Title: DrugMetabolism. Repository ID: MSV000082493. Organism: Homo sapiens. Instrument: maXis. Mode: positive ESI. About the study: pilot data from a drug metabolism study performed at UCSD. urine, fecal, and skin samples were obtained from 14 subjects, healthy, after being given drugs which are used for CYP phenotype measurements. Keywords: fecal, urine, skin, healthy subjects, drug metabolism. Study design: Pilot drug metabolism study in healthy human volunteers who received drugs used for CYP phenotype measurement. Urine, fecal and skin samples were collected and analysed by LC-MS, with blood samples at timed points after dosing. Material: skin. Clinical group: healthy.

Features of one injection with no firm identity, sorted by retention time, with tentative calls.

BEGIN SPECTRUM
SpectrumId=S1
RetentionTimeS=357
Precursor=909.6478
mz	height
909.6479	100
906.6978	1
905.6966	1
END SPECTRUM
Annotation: Ion formula probably C46H94NaO15+. Another ion of the same compound would help confirm this.

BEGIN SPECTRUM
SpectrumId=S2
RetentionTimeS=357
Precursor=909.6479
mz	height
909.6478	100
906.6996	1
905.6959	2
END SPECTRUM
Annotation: Ion formula probably C46H94NaO15+. Another ion of the same compound would help confirm this.

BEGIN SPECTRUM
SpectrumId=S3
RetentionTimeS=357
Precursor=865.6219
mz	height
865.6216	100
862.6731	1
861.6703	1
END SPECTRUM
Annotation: Ion formula probably C44H90NaO14+. Another ion of the same compound would help confirm this.

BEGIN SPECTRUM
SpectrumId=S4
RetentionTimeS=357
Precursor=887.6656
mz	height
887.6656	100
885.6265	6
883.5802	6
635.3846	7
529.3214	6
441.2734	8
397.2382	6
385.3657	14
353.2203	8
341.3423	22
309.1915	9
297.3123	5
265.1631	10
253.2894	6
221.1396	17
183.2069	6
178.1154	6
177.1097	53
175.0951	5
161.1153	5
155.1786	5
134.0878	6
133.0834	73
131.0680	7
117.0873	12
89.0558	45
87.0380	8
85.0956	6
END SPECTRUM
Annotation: Ion formula probably C46H95O15+.

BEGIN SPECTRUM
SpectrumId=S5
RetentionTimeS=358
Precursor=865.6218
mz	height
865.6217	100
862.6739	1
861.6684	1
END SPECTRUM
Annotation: Ion formula probably C44H90NaO14+. Another ion of the same compound would help confirm this.

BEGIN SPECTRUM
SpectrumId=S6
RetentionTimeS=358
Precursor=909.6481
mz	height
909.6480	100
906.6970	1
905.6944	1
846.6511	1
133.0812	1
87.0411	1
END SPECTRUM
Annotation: Ion formula probably C46H94NaO15+. Another ion of the same compound would help confirm this.

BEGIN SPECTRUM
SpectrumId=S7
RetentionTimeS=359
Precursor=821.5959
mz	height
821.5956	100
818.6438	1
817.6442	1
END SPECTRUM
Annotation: Ion formula probably C42H86NaO13+. Another ion of the same compound would help confirm this.

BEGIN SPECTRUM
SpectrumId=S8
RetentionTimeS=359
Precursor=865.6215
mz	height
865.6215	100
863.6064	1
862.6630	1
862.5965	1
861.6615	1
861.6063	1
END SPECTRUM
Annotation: Ion formula probably C44H90NaO14+. Another ion of the same compound would help confirm this.

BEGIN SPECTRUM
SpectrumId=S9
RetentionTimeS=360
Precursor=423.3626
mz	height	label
423.3622	100	C30H47O+ precursor
339.2683	25	C24H35O+
328.2716	15
327.2684	67	C23H35O+
285.2220	7	C20H29O+
259.2038	7	C18H27O+
245.2214	6
245.1906	6	C17H25O+
220.1774	6
219.1743	29	C15H23O+
217.1926	14	C16H25+
205.1943	11	C15H25+
205.1569	10	C14H21O+
203.1775	8	C15H23+
201.1626	8	C15H21+
193.1582	8	C13H21O+
191.1797	6	C14H23+
177.1609	6
175.1458	8	C13H19+
161.1306	8	C12H17+
147.1137	8
135.1142	8
133.0980	6
123.1139	6
121.0985	12
109.0978	7
107.0826	6
95.0814	6
END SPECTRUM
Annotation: Ion C30H47O+, likely [M+H]+ of C30H46O; structure open. (p = 0.84)

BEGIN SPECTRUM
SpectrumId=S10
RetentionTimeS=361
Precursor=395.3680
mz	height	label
395.3680	100	C29H47+ precursor
289.2887	2	C21H37+
287.2737	2	C21H35+
275.2717	3	C20H35+
255.2119	4	C19H27+
247.2413	2	C18H31+
241.1941	3	C18H25+
215.1781	2	C16H23+
213.1633	4	C16H21+
201.1614	2	C15H21+
199.1470	3	C15H19+
187.1478	2	C14H19+
173.1313	5	C13H17+
163.1461	2	C12H19+
161.1309	3	C12H17+
159.1143	13
157.0983	3
149.1309	2	C11H17+
147.1142	8
145.0990	13	C11H13+
137.1300	2
133.0987	7
131.0846	2	C10H11+
111.1132	2
107.0821	2
95.0818	2
85.0971	2
81.0646	5
END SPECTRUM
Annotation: Ion formula probably C29H47+. Likely class: Steroids and steroid derivatives. (p = 0.88).
Structure candidates, most likely first: Ikshusterol, CCC(CCC(C)C1CCC2C3C(O)C=C4CC(O)CCC4(C)C3CCC12C)C(C)C as [M+H-2H2O]+, p=19% | Stigmast-4-ene-3,6-diol, CCC(CCC(C)C1CCC2C3CC(O)C4=CC(O)CCC4(C)C3CCC12C)C(C)C as [M+H-2H2O]+, p=4% | CCC(CCC(C)C1CCC2C3C=CC4=CC=CCC4(C)C3CCC12C)C(C)C as [M+H]+, p=4% | something else, p=73%

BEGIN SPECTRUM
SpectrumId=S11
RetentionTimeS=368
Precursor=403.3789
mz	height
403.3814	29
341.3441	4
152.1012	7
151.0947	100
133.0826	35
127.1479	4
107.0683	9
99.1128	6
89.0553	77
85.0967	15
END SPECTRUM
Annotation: Ion C24H51O4+, likely [M+H]+ of C24H50O4; structure open.

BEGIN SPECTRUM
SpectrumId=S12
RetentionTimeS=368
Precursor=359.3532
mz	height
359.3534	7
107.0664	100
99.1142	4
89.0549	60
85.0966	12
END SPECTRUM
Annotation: Composition C22H47O3+; not identified further. A better scan would help confirm this. Some main peaks are unassigned, so the spectrum may be mixed.

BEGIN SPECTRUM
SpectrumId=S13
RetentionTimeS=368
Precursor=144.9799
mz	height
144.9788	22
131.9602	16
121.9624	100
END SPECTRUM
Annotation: Likely inorganic or metal-containing ion. A better scan would help confirm this. (p = 0.73)

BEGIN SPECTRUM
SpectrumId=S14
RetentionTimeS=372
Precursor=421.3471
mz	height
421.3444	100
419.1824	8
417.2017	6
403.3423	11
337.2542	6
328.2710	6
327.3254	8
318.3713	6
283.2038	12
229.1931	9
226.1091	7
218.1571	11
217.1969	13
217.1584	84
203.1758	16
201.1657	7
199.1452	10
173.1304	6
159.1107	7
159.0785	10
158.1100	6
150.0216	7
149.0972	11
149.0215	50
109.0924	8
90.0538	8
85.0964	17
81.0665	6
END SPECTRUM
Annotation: Ion formula probably C30H45O+. A better scan would help confirm this.

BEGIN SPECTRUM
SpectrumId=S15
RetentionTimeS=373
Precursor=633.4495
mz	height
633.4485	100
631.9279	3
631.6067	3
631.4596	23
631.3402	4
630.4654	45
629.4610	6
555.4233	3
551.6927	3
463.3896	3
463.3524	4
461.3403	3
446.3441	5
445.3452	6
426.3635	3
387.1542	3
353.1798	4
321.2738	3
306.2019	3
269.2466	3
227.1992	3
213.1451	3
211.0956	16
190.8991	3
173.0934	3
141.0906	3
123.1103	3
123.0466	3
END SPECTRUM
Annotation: Ion formula probably C39H62NaO5+. Another ion of the same compound would help confirm this.

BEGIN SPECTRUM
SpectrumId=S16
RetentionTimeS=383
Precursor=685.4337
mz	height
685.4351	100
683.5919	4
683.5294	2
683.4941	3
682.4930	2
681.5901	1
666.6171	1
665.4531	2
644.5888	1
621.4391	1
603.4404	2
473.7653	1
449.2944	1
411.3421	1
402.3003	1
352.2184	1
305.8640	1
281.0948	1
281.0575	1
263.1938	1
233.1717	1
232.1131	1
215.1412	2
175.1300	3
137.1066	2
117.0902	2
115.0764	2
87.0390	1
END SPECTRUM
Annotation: Composition C42H63NaO4P+; not identified further. Another ion of the same compound would help confirm this.

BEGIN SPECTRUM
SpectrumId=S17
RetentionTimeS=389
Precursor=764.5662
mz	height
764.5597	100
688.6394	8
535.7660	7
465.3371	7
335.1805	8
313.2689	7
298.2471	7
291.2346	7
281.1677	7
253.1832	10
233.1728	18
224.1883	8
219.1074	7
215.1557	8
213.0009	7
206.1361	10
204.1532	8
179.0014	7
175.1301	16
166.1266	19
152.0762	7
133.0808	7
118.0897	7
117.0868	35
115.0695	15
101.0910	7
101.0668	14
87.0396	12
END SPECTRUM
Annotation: Composition C42H79NNaO9+; not identified further. Another ion of the same compound would help confirm this.

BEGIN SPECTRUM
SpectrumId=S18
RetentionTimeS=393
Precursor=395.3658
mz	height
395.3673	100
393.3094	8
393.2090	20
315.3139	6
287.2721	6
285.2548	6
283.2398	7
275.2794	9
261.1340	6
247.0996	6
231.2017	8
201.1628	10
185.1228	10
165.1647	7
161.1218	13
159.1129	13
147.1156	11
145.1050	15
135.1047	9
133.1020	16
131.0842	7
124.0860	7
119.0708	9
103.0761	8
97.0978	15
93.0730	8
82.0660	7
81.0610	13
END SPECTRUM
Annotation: Composition C29H47+; not identified further. A better scan would help confirm this.

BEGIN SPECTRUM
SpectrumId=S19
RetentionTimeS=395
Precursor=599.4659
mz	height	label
597.4658	23
508.4161	8
507.4160	13	C35H55O2+
413.3649	4
412.3642	38
411.3624	100	C29H47O+
317.1753	6	C19H25O4+
END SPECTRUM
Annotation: Ion C38H63O5+, likely [M+H]+ of C38H62O5; structure open. (p = 0.75).
Structure candidates for C38H62O5 [M+H]+, most likely first: CCC(CCC(C)C1CCC2C3C(=O)C=C4CC(OC(=O)CCCCCCCC(=O)O)CCC4(C)C3CCC12C)C(C)C (in silico), p=18% | something else, p=82%
